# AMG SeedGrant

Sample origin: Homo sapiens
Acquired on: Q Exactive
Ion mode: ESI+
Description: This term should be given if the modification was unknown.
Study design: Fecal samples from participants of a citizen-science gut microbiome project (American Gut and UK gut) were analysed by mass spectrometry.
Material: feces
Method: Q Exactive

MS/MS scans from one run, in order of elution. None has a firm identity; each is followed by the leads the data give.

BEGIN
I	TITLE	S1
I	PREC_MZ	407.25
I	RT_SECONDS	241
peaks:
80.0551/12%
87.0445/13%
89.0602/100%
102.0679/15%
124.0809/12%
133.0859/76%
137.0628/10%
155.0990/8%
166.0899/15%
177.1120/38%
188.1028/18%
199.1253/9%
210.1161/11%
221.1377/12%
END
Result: Low-mass fragments fit 89.0602 C4H9O2+, 87.0445 C4H7O2+.

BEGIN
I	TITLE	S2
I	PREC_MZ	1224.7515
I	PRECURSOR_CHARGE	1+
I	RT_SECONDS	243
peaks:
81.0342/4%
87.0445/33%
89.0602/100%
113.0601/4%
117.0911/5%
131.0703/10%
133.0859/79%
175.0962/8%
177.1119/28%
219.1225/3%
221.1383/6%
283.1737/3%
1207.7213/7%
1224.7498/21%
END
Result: Low-mass fragments fit 89.0602 C4H9O2+, 87.0445 C4H7O2+.

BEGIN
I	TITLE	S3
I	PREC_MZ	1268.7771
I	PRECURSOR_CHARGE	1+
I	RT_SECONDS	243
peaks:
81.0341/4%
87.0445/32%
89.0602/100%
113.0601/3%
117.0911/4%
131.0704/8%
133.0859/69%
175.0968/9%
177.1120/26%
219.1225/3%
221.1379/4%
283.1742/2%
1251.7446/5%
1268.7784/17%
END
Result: Low-mass fragments fit 89.0602 C4H9O2+, 87.0445 C4H7O2+.

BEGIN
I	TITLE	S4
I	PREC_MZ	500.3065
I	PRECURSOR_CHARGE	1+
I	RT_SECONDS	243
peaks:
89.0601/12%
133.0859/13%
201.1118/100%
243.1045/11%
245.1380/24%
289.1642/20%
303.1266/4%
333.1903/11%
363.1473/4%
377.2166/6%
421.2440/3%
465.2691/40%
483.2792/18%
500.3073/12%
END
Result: Low-mass fragments fit 89.0601 C4H9O2+.

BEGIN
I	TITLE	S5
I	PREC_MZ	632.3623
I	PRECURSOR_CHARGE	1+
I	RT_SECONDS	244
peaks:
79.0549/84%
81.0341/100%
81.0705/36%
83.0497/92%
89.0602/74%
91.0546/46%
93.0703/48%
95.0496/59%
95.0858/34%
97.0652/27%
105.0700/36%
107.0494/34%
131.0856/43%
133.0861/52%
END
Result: Low-mass fragments fit 131.0856 C10H11+, 107.0494 C7H7O+, 105.0700 C8H9+, 97.0652 C6H9O+, 95.0858 C7H11+, 95.0496 C6H7O+, 93.0703 C7H9+, 91.0546 C7H7+, 89.0602 C4H9O2+, 83.0497 C5H7O+, 81.0705 C6H9+, 81.0341 C5H5O+, 79.0549 C6H7+.

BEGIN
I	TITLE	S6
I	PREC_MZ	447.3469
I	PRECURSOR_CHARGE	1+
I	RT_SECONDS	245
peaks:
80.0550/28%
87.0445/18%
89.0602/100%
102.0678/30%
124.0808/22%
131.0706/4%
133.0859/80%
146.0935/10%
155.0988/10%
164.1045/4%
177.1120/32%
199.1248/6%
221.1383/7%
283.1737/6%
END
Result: Low-mass fragments fit 89.0602 C4H9O2+, 87.0445 C4H7O2+.

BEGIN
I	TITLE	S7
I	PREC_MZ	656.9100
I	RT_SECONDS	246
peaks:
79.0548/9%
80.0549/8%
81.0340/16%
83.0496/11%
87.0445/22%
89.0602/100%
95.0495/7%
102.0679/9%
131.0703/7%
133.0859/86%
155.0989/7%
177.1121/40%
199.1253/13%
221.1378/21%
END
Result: Low-mass fragments fit 95.0495 C6H7O+, 89.0602 C4H9O2+, 87.0445 C4H7O2+, 83.0496 C5H7O+, 81.0340 C5H5O+, 79.0548 C6H7+.

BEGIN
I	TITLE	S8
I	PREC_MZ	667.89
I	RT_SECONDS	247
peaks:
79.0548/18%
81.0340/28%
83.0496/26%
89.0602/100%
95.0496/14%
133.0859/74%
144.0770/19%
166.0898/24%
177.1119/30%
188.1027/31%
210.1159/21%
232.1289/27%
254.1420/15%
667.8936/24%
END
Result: Low-mass fragments fit 95.0496 C6H7O+, 89.0602 C4H9O2+, 83.0496 C5H7O+, 81.0340 C5H5O+, 79.0548 C6H7+.

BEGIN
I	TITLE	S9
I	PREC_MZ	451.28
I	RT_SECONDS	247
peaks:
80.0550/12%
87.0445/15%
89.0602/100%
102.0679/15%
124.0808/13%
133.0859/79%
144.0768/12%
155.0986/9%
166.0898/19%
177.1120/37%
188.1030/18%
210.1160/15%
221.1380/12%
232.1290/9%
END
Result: Low-mass fragments fit 89.0602 C4H9O2+, 87.0445 C4H7O2+.

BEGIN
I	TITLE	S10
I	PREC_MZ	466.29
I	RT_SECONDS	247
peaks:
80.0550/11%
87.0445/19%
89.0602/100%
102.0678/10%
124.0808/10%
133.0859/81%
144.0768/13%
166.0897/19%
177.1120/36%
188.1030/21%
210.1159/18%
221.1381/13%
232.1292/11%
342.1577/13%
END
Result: Low-mass fragments fit 89.0602 C4H9O2+, 87.0445 C4H7O2+.

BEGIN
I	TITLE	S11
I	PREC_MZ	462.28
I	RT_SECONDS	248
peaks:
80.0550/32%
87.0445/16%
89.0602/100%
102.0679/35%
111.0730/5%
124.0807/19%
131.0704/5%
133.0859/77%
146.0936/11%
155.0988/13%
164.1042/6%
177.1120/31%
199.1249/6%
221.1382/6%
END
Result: Low-mass fragments fit 89.0602 C4H9O2+, 87.0445 C4H7O2+.

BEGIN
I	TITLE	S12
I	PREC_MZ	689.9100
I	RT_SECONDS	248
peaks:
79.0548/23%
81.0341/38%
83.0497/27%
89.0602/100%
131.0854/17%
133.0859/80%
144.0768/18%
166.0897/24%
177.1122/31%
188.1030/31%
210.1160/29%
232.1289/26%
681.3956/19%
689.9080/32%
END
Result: Low-mass fragments fit 131.0854 C10H11+, 89.0602 C4H9O2+, 83.0497 C5H7O+, 81.0341 C5H5O+, 79.0548 C6H7+.

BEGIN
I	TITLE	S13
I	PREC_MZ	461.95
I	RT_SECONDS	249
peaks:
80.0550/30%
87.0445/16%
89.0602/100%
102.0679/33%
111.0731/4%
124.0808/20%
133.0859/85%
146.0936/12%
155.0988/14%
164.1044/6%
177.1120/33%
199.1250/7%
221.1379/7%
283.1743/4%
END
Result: Low-mass fragments fit 89.0602 C4H9O2+, 87.0445 C4H7O2+.

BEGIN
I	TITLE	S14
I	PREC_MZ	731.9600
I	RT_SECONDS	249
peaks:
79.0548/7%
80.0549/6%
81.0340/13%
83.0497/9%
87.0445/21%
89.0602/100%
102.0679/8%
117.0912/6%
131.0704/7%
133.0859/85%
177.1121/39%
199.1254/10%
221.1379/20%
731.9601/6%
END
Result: Low-mass fragments fit 89.0602 C4H9O2+, 87.0445 C4H7O2+, 83.0497 C5H7O+, 81.0340 C5H5O+, 79.0548 C6H7+.

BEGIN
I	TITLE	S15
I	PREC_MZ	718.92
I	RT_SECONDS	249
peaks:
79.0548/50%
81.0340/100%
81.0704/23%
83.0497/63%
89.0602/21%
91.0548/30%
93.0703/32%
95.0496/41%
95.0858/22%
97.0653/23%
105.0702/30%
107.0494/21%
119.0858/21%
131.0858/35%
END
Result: Low-mass fragments fit 131.0858 C10H11+, 119.0858 C9H11+, 107.0494 C7H7O+, 105.0702 C8H9+, 97.0653 C6H9O+, 95.0858 C7H11+, 95.0496 C6H7O+, 93.0703 C7H9+, 91.0548 C7H7+, 89.0602 C4H9O2+, 83.0497 C5H7O+, 81.0704 C6H9+, 81.0340 C5H5O+, 79.0548 C6H7+.

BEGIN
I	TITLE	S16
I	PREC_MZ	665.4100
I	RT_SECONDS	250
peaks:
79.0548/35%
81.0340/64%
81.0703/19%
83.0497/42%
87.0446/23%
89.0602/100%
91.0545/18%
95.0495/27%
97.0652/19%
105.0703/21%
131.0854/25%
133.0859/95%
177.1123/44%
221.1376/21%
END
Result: Low-mass fragments fit 131.0854 C10H11+, 105.0703 C8H9+, 97.0652 C6H9O+, 95.0495 C6H7O+, 91.0545 C7H7+, 89.0602 C4H9O2+, 87.0446 C4H7O2+, 83.0497 C5H7O+, 81.0703 C6H9+, 81.0340 C5H5O+, 79.0548 C6H7+.

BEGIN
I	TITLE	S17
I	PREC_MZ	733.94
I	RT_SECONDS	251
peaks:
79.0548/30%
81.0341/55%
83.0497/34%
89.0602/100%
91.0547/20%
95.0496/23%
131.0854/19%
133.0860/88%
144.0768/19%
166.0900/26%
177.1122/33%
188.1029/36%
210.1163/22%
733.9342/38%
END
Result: Low-mass fragments fit 131.0854 C10H11+, 95.0496 C6H7O+, 91.0547 C7H7+, 89.0602 C4H9O2+, 83.0497 C5H7O+, 81.0341 C5H5O+, 79.0548 C6H7+.

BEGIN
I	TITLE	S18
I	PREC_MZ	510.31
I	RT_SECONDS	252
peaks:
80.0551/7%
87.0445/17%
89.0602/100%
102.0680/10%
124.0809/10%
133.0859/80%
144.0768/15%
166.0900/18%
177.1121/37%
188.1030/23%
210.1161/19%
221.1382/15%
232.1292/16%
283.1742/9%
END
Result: Low-mass fragments fit 89.0602 C4H9O2+, 87.0445 C4H7O2+.

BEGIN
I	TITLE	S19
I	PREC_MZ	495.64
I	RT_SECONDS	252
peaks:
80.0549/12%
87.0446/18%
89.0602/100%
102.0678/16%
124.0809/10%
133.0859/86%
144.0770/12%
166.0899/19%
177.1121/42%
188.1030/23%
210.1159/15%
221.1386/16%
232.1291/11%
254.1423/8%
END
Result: Low-mass fragments fit 89.0602 C4H9O2+, 87.0446 C4H7O2+.

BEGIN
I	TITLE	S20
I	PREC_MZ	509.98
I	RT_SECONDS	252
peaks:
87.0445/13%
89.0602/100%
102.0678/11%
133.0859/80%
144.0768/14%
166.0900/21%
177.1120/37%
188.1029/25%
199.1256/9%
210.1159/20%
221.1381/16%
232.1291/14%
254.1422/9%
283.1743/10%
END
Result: Low-mass fragments fit 89.0602 C4H9O2+, 87.0445 C4H7O2+.

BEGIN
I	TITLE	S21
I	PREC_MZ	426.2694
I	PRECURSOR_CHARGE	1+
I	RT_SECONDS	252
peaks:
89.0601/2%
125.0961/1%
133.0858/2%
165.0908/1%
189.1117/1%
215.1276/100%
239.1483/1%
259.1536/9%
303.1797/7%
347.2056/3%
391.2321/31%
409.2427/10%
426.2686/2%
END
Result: Not annotated.

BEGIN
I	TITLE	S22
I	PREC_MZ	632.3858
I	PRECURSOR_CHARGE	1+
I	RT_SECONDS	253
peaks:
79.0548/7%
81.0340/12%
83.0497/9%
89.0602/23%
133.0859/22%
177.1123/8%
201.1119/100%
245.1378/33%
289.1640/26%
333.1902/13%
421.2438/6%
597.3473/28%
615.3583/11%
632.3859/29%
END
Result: Low-mass fragments fit 89.0602 C4H9O2+, 83.0497 C5H7O+, 81.0340 C5H5O+, 79.0548 C6H7+.

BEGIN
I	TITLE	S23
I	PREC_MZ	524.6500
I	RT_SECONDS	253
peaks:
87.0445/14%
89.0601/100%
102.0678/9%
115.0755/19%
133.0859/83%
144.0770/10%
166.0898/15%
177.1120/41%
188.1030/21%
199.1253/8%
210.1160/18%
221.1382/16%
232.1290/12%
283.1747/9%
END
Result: Low-mass fragments fit 89.0601 C4H9O2+, 87.0445 C4H7O2+.

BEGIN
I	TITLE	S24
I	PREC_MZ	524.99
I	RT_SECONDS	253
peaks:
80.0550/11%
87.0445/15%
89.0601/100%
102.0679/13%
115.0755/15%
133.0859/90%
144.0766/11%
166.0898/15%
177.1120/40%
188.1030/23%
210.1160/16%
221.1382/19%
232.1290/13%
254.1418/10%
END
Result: Low-mass fragments fit 89.0601 C4H9O2+, 87.0445 C4H7O2+.

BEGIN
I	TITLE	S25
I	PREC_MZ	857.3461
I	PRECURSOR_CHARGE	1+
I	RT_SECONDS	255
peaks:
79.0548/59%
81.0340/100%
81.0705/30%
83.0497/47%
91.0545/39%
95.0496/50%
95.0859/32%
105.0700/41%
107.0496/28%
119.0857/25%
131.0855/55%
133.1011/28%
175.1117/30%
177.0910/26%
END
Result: Low-mass fragments fit 131.0855 C10H11+, 119.0857 C9H11+, 107.0496 C7H7O+, 105.0700 C8H9+, 95.0859 C7H11+, 95.0496 C6H7O+, 91.0545 C7H7+, 83.0497 C5H7O+, 81.0705 C6H9+, 81.0340 C5H5O+, 79.0548 C6H7+.

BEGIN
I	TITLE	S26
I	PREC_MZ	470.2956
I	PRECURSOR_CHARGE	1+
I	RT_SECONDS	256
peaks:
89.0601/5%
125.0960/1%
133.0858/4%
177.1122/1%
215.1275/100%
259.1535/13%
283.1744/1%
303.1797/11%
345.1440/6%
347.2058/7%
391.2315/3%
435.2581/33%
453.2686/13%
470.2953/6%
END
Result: Not annotated.

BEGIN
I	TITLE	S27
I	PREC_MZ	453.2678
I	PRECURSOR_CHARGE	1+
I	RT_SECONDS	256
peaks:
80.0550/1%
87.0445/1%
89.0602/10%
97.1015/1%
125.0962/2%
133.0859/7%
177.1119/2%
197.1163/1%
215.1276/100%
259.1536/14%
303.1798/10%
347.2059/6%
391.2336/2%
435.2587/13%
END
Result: Low-mass fragments fit 89.0602 C4H9O2+.

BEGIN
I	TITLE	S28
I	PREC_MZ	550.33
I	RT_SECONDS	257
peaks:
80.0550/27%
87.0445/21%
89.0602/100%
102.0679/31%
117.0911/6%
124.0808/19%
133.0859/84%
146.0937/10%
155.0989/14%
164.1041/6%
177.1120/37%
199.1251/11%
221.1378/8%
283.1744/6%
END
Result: Low-mass fragments fit 89.0602 C4H9O2+, 87.0445 C4H7O2+.

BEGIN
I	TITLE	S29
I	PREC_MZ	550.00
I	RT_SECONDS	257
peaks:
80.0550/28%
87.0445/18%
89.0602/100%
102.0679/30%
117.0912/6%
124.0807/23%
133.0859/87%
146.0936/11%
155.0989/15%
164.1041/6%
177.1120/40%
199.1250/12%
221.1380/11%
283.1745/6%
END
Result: Low-mass fragments fit 89.0602 C4H9O2+, 87.0445 C4H7O2+.
